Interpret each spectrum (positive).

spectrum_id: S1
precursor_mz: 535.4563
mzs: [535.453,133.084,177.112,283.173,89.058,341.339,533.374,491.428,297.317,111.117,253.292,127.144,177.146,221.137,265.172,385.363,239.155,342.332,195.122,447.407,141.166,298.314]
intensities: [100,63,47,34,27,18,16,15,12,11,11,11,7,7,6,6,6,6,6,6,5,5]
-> Best ion formula, uncertain: C30H63O7+. Elutes at 8.7 min.

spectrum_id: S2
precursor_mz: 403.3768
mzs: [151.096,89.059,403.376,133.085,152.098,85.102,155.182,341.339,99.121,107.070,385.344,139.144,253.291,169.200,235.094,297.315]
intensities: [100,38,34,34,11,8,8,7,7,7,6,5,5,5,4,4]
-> [M+H]+ of C24H50O4; a weak lead is 2-[2-(2-octadecoxyethoxy)ethoxy]ethanol, CCCCCCCCCCCCCCCCCCOCCOCCOCCO or something close to it. Class: Organooxygen compounds. Estimated probability 0.64. Elutes at 8.8 min.
Peaks:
85.102 C6H13+
107.070 C4H11O3+
151.096 C6H15O4+
297.315 C20H41O+
341.339 C22H45O2+
403.376 precursor
Chance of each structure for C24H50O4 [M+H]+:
2-[2-(2-octadecoxyethoxy)ethoxy]ethanol, CCCCCCCCCCCCCCCCCCOCCOCCOCCO (0.64)
other (0.36)

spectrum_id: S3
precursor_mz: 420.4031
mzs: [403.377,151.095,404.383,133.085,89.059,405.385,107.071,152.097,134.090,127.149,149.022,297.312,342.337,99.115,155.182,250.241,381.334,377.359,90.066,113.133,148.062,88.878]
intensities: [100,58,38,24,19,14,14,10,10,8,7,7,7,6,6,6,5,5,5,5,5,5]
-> Best ion formula, uncertain: C24H54NO4+. This scan alone may not settle the call. Estimated probability 0.72. Elutes at 8.8 min.
Peaks:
99.115 C7H15+
151.095 C6H15O4+
342.337 C21H44NO2+
403.377 C24H51O4+
Chance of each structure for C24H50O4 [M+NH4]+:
2-[2-(2-octadecoxyethoxy)ethoxy]ethanol, CCCCCCCCCCCCCCCCCCOCCOCCOCCO (0.28)
other (0.72)

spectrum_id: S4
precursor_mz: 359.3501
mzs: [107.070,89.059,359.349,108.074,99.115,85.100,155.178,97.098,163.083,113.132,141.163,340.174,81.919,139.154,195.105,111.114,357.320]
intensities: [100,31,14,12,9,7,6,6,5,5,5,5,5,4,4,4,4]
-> Best ion formula, uncertain: C22H47O3+. Estimated probability 0.59. Elutes at 8.8 min.
Peaks:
107.070 C4H11O3+
113.132 C8H17+
141.163 C10H21+
155.178 C11H23+
359.349 precursor
Chance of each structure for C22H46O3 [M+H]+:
2-(2-octadecoxyethoxy)ethanol, CCCCCCCCCCCCCCCCCCOCCOCCO (0.15)
2-methoxy-3-octadecoxypropan-1-ol, CCCCCCCCCCCCCCCCCCOCC(CO)OC (0.14)
1-methoxy-3-octadecoxypropan-2-ol, CCCCCCCCCCCCCCCCCCOCC(O)COC (0.06)
2-[2-(16-methylheptadecoxy)ethoxy]ethanol, CC(C)CCCCCCCCCCCCCCCOCCOCCO (0.06)
other (0.59)

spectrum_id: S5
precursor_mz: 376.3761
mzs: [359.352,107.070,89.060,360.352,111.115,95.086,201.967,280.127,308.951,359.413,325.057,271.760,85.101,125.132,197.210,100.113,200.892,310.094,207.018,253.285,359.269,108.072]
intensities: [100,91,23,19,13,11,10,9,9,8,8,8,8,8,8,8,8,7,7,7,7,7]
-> Best ion formula, uncertain: C22H50NO3+. Estimated probability 0.62. Elutes at 8.8 min.
Peaks:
85.101 C6H13+
95.086 C7H11+
107.070 C4H11O3+
125.132 C9H17+
359.352 C22H47O3+
Chance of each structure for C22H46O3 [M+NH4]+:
2-(2-octadecoxyethoxy)ethanol, CCCCCCCCCCCCCCCCCCOCCOCCO (0.38)
other (0.62)

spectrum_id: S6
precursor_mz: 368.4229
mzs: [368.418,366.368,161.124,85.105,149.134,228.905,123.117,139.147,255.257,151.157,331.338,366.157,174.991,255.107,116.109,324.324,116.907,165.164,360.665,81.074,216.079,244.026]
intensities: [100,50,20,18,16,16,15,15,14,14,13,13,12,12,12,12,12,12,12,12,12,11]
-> Small ions: 165.164 C12H21+, 139.147 C10H19+, 123.117 C9H15+. Elutes at 9.1 min.

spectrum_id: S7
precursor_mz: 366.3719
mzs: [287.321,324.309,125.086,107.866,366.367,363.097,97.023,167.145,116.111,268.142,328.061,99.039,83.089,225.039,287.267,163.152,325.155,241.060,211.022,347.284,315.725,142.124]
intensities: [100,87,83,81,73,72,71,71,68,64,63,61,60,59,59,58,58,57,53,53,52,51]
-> Best ion formula, uncertain: C24H48NO+. This scan alone may not settle the call. Much of the strong signal is not assigned to this ion. Elutes at 9.1 min.

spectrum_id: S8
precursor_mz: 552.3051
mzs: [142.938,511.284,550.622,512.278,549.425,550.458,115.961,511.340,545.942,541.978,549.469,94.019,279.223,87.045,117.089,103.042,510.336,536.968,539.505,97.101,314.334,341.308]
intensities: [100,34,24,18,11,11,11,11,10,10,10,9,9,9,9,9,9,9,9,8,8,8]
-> Small ions: 97.101 C7H13+. Elutes at 9.1 min.

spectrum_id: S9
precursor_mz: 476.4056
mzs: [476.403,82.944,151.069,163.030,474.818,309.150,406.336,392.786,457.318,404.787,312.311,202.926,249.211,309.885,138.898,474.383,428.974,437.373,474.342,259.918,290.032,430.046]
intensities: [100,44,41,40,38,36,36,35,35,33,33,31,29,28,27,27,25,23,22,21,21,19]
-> Best ion formula, uncertain: C28H55NNaO3+. Another ion of the same compound would help confirm this. Much of the strong signal is not assigned to this ion. Elutes at 9.3 min.

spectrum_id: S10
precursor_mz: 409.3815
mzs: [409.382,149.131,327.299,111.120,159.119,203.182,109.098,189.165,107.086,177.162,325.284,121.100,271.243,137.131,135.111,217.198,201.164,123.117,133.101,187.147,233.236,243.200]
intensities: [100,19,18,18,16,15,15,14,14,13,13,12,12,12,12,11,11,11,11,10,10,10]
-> Best ion formula, uncertain: C30H49+. Elutes at 9.4 min.

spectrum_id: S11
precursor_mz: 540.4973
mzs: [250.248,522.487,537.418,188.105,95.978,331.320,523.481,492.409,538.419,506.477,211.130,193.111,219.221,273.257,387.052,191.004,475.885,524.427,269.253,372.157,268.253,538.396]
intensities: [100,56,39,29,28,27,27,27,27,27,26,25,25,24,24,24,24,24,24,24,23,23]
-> Ion formula C33H66NO4+; adduct and structure open. Much of the strong signal is not assigned to this ion. Elutes at 9.4 min.

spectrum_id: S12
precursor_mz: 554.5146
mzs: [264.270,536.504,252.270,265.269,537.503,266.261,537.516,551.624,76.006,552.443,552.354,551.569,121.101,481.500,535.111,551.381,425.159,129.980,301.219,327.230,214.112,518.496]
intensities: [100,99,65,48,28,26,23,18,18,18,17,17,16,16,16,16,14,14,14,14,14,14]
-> Probably Cer 34:1;O3, C34H67NO4, as [M+H]+. Elutes at 9.7 min.

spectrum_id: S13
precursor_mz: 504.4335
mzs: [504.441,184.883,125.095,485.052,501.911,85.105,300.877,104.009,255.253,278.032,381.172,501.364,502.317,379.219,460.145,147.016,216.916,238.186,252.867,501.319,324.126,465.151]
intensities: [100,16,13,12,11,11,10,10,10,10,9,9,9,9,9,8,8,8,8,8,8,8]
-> Best ion formula, uncertain: C30H59NNaO3+. Another ion of the same compound would help confirm this. Elutes at 9.8 min.

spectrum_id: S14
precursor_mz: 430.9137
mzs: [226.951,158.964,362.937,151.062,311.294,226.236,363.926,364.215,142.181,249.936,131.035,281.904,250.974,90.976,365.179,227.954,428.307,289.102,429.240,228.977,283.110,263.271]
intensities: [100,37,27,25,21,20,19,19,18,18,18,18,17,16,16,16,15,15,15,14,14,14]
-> Likely inorganic or metal-containing ion. This scan alone may not settle the call. Estimated probability 0.53. Elutes at 9.9 min.

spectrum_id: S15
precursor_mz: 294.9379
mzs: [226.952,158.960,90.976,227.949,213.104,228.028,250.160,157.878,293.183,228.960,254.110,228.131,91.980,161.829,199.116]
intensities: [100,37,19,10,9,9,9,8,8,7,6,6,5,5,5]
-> Likely inorganic or metal-containing ion. Estimated probability 0.80. Elutes at 9.9 min.

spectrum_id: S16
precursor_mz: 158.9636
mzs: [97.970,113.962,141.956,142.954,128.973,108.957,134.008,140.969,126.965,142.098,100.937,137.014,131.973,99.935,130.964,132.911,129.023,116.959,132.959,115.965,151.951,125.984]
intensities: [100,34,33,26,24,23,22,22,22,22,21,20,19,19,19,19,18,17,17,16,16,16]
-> Reads as salt cluster ion (C2H2O4Na3+). This scan alone may not settle the call. Estimated probability 0.92. Elutes at 10.0 min.

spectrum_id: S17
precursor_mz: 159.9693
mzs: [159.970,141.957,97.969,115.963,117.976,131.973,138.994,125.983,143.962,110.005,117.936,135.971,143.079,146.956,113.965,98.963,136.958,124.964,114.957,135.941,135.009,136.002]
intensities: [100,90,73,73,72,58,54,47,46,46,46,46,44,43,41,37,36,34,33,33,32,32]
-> Best ion formula, uncertain: C4H2NO4S+. Much of the strong signal is not assigned to this ion. Elutes at 10.0 min.

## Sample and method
Species: Homo sapiens
Instrument: maXis
Preparation in this study: Moist swabs (50% ethanol) extracted in ethanol-water 1:1; reverse phase C18 LC, positive electrospray on a maXis Impact HD QTOF; amitriptyline as internal standard.
Material: skin swab, thumb
Method: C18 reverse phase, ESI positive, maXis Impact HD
Clinical group: healthy
Extract: ethanol-water (1:1)
Study: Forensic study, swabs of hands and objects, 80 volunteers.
